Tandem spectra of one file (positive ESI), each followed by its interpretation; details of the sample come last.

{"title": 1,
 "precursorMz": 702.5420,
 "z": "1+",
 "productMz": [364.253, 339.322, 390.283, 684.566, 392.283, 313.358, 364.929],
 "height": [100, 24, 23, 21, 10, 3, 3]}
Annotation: Composition C39H77NO7P+; not identified further. A better scan would help confirm this. Observed at 1311 s.

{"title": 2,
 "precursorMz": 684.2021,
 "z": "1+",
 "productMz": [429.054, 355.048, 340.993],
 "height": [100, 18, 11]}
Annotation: Reads as siloxane background ion. A better scan would help confirm this. Observed at 1313 s.

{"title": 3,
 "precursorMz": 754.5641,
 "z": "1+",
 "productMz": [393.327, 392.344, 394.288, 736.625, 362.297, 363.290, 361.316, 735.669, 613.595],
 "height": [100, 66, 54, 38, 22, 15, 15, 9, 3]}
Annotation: Tentative composition C43H79NO7P+. What was isolated is the M+2 isotope of that ion. Observed at 1315 s.

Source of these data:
MS platform: LTQ Velos ETD
Study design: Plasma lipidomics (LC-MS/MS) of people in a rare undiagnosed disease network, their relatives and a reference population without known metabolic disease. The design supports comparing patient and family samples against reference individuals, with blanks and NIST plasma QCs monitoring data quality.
Run type: pooled QC
Method: LC-MS/MS lipidomics positive mode
Dataset: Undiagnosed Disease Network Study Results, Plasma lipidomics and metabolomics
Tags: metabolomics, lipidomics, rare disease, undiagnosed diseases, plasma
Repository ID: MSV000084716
